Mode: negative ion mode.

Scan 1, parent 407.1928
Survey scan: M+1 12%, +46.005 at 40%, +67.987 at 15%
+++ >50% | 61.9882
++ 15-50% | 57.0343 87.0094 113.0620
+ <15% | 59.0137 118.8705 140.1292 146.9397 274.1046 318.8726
Low-mass fragments fit 87.0094 C3H3O3-, 59.0137 C2H3O2-, 57.0343 C3H5O-. Eluted at 11.4 min. Energy setting: 30.

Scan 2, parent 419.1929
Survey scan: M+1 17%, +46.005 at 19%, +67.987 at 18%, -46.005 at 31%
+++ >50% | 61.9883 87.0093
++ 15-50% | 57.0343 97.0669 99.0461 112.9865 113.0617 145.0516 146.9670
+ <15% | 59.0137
Probably not a sample metabolite as such: magnesium adduct ion, MgC18H34NO6Cl-. Eluted at 12.0 min. Energy setting: 30.

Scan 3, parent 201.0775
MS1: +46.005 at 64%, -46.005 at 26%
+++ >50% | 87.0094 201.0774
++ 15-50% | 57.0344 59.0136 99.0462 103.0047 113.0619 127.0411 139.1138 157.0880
Best ion formula, uncertain: C9H13O5-. Eluted at 11.8 min. Energy setting: 30.
Annotated peaks: 57.0344 = C3H5O- | 59.0136 = C2H3O2- | 87.0094 = C3H3O3- | 99.0462 = C5H7O2- | 103.0047 = C3H3O4- | 113.0619 = C6H9O2- | 127.0411 = C6H7O3- | 157.0880 = C8H13O3- | 201.0774 = C9H13O5- (precursor)

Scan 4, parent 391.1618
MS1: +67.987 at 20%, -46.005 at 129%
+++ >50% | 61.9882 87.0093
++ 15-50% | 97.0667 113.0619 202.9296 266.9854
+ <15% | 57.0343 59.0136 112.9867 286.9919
Low-mass fragments fit 97.0667 C6H9O-, 87.0093 C3H3O3-, 59.0136 C2H3O2-, 57.0343 C3H5O-. Eluted at 11.4 min. Energy setting: 30.

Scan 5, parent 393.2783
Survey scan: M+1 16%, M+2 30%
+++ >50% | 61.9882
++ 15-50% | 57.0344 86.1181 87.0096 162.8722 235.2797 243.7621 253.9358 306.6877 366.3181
Low-mass fragments fit 87.0096 C3H3O3-, 57.0344 C3H5O-. Eluted at 11.4 min. Energy setting: 30.

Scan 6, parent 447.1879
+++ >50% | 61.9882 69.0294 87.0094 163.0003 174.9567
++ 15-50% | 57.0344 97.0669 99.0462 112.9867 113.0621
Low-mass fragments fit 87.0094 C3H3O3-, 57.0344 C3H5O-. The spectrum may be mixed. Eluted at 11.8 min. Energy setting: 30.

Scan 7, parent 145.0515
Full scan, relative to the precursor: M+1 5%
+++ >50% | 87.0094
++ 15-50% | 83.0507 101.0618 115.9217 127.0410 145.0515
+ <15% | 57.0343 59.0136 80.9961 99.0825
Best ion formula, uncertain: C6H9O4-. Eluted at 11.7 min. Energy setting: 30.
Annotated peaks: 57.0343 = C3H5O- | 83.0507 = C5H7O- | 87.0094 = C3H3O3- | 101.0618 = C5H9O2- | 127.0410 = C6H7O3- | 145.0515 = C6H9O4- (precursor)

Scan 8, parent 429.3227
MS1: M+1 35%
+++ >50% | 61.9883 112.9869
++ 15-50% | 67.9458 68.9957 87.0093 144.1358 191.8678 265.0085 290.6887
Best ion formula, uncertain: C24H45O6-. Much of the strong signal is not assigned to this ion. Eluted at 11.3 min. Energy setting: 30.

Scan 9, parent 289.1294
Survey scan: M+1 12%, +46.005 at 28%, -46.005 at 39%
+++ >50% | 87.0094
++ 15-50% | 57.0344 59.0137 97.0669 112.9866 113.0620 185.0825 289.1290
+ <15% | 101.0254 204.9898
Best ion formula, uncertain: C13H21O7-. Eluted at 11.5 min. Energy setting: 30.
Annotated peaks: 57.0344 = C3H5O- | 59.0137 = C2H3O2- | 87.0094 = C3H3O3- | 97.0669 = C6H9O- | 101.0254 = C4H5O3- | 185.0825 = C9H13O4- | 289.1290 = C13H21O7- (precursor)

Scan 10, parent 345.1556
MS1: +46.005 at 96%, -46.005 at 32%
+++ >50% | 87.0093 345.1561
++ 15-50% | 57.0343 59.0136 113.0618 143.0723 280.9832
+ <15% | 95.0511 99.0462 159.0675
Best ion formula, uncertain: C16H25O8-. The call may need more than this one scan. Eluted at 11.9 min. Energy setting: 30.
Annotated peaks: 57.0343 = C3H5O- | 59.0136 = C2H3O2- | 87.0093 = C3H3O3- | 95.0511 = C6H7O- | 99.0462 = C5H7O2- | 113.0618 = C6H9O2- | 143.0723 = C7H11O3- | 345.1561 = C16H25O8- (precursor)

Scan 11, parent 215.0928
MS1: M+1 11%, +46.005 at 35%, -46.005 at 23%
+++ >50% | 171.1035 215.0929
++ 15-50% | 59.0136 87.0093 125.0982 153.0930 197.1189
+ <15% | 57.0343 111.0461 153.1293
Best ion formula, uncertain: C10H15O5-. Eluted at 12.0 min. Energy setting: 30.
Annotated peaks: 57.0343 = C3H5O- | 59.0136 = C2H3O2- | 87.0093 = C3H3O3- | 111.0461 = C6H7O2- | 125.0982 = C8H13O- | 153.0930 = C9H13O2- | 171.1035 = C9H15O3- | 215.0929 = C10H15O5- (precursor)

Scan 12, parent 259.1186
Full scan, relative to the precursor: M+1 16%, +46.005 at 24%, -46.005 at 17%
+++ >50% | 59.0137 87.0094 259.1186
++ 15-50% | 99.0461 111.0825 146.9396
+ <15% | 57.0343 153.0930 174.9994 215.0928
Best ion formula, uncertain: C12H19O6-. Eluted at 11.9 min. Energy setting: 30.
Annotated peaks: 57.0343 = C3H5O- | 59.0137 = C2H3O2- | 87.0094 = C3H3O3- | 99.0461 = C5H7O2- | 111.0825 = C7H11O- | 153.0930 = C9H13O2- | 215.0928 = C10H15O5- | 259.1186 = C12H19O6- (precursor)

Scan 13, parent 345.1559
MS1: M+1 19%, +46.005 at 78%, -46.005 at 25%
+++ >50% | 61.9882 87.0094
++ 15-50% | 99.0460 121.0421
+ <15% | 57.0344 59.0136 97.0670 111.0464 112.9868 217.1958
Best ion formula, uncertain: C16H25O8-. The call may need more than this one scan. Eluted at 11.4 min. Energy setting: 30.

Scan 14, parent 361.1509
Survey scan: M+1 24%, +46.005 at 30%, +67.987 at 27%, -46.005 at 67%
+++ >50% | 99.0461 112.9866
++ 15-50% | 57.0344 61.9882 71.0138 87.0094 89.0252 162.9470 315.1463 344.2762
Mass differences fit CH2O2 to 315.1463. Low-mass fragments fit 89.0252 C3H5O3-, 87.0094 C3H3O3-, 71.0138 C3H3O2-, 57.0344 C3H5O-. Commonly read as 89.0252 (lactate), though other structures fit. Eluted at 11.4 min. Energy setting: 30.

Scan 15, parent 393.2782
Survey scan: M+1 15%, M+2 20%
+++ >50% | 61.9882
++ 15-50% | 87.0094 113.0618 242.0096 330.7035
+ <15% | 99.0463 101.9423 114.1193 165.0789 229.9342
Low-mass fragments fit 87.0094 C3H3O3-. Ranked ion formulas (unconfirmed): C19H41N2O4S-, score 0.13. Eluted at 12.0 min. Energy setting: 30.

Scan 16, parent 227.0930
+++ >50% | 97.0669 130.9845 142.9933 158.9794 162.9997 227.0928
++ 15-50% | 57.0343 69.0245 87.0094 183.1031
The ion is C11H15O5-. Another ion of the same compound would help confirm this. The spectrum may be mixed. Eluted at 11.6 min. Energy setting: 30.

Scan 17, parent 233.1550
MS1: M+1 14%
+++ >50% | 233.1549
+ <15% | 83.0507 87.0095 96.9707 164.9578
Best ion formula, uncertain: C15H21O2-. Eluted at 12.0 min. Energy setting: 30.

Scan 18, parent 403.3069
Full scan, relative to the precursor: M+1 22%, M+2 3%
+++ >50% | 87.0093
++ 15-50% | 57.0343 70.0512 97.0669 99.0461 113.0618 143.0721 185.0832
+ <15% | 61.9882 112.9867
Low-mass fragments fit 143.0721 C7H11O3-, 87.0093 C3H3O3-, 57.0343 C3H5O-. Eluted at 11.9 min. Energy setting: 30.

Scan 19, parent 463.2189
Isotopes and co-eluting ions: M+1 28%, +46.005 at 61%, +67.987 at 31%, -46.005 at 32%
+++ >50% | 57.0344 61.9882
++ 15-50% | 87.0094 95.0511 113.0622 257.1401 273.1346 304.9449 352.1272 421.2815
Low-mass fragments fit 95.0511 C6H7O-, 87.0094 C3H3O3-, 57.0344 C3H5O-. Ranked ion formulas (unconfirmed): C22H31N4O7-, score 0.11. Eluted at 11.6 min. Energy setting: 30.

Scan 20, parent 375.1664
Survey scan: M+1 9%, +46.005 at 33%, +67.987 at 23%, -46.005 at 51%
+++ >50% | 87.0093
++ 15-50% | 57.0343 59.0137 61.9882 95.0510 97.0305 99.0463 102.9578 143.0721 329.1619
Best ion formula, uncertain: C17H27O9-. The call may need more than this one scan. Eluted at 12.0 min. Energy setting: 30.
Annotated peaks: 57.0343 = C3H5O- | 59.0137 = C2H3O2- | 87.0093 = C3H3O3- | 95.0510 = C6H7O- | 97.0305 = C5H5O2- | 143.0721 = C7H11O3- | 329.1619 = C16H25O7-

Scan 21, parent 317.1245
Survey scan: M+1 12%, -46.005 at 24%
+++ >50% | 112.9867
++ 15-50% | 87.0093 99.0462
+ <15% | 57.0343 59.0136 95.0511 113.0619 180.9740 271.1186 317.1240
Best ion formula, uncertain: C14H21O8-. The call may need more than this one scan. Eluted at 11.7 min. Energy setting: 30.

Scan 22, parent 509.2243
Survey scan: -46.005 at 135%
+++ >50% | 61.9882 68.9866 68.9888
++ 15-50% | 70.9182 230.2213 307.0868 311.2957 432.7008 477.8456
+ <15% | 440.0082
Best ion formula, uncertain: C22H37O13-. Another ion of the same compound would help confirm this. Much of the strong signal is not assigned to this ion. Eluted at 12.0 min. Energy setting: 30.

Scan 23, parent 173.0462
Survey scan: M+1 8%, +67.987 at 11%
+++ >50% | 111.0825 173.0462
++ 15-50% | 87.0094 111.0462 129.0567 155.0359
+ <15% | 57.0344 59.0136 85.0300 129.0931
The ion is C7H9O5-. Eluted at 11.7 min. Energy setting: 30.
Annotated peaks: 57.0344 = C3H5O- | 59.0136 = C2H3O2- | 85.0300 = C4H5O2- | 87.0094 = C3H3O3- | 111.0462 = C6H7O2- | 129.0567 = C6H9O3- | 155.0359 = C7H7O4- | 173.0462 = C7H9O5- (precursor)

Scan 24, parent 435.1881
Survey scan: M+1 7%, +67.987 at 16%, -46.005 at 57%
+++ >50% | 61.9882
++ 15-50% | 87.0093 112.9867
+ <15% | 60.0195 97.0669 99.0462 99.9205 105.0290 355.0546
Best ion formula, uncertain: C19H31O11-. Another ion of the same compound would help confirm this. Much of the strong signal is not assigned to this ion. Eluted at 11.7 min. Energy setting: 30.

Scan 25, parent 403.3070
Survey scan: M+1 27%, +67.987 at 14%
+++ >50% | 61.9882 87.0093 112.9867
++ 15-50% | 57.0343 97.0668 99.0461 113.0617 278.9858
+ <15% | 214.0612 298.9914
Best ion formula, uncertain: C22H43O6-. Eluted at 11.3 min. Energy setting: 30.

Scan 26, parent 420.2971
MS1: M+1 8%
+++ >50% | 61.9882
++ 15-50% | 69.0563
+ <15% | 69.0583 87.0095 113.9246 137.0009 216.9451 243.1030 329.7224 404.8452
Ranked ion formulas (unconfirmed): C21H42NO7-, score 0.68. Eluted at 11.7 min. Energy setting: 30.

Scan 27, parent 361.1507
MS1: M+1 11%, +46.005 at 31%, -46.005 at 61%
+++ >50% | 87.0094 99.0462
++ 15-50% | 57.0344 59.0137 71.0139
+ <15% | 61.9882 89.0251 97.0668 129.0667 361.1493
Best ion formula, uncertain: C16H25O9-. A better scan would help confirm this. Eluted at 12.0 min. Energy setting: 30.
Annotated peaks: 57.0344 = C3H5O- | 59.0137 = C2H3O2- | 71.0139 = C3H3O2- | 87.0094 = C3H3O3- | 89.0251 = C3H5O3- | 97.0668 = C6H9O- | 99.0462 = C5H7O2- | 361.1493 = C16H25O9- (precursor)

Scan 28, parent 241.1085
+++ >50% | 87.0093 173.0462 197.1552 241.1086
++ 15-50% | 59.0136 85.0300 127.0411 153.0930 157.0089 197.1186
Best ion formula, uncertain: C12H17O5-. Another ion of the same compound would help confirm this. The spectrum may be mixed. Eluted at 11.5 min. Energy setting: 30.
Annotated peaks: 59.0136 = C2H3O2- | 85.0300 = C4H5O2- | 87.0093 = C3H3O3- | 127.0411 = C6H7O3- | 153.0930 = C9H13O2- | 173.0462 = C7H9O5- | 197.1186 = C11H17O3- | 241.1086 = C12H17O5- (precursor)

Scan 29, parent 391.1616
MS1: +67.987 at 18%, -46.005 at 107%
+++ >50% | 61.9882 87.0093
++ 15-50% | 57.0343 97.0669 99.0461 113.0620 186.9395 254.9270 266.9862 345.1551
Mass differences fit CH2O2 to 345.1551. Low-mass fragments fit 87.0093 C3H3O3-, 57.0343 C3H5O-. Eluted at 12.0 min. Energy setting: 30.

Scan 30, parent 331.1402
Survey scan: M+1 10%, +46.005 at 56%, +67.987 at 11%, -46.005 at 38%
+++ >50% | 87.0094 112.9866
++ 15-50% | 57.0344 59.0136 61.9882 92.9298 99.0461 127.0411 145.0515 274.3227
Low-mass fragments fit 87.0094 C3H3O3-, 59.0136 C2H3O2-, 57.0344 C3H5O-. Eluted at 12.0 min. Energy setting: 30.

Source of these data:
Organism or sample type: Homo sapiens
Instrument: Thermo Q Exactive Orbitrap
Study design: Untargeted lipidomics of MiaPaCa-2 pancreatic cancer cells compared between control and cystine limitation stress adapted (CLSA) cells. The study asks how chronic cystine limitation reprograms lipid metabolism.
This injection: strain: MiaPaCa-2; extract: methanol/MTBE/water lipid extraction (upper MTBE phase); material: pancreatic cancer cells; chromatography: Reversed phase; Cadenza CD-C18 HPLC column (3.0 μm) 2.0 mm i.d. x 150 mm length (Imtakt, CD025)
Data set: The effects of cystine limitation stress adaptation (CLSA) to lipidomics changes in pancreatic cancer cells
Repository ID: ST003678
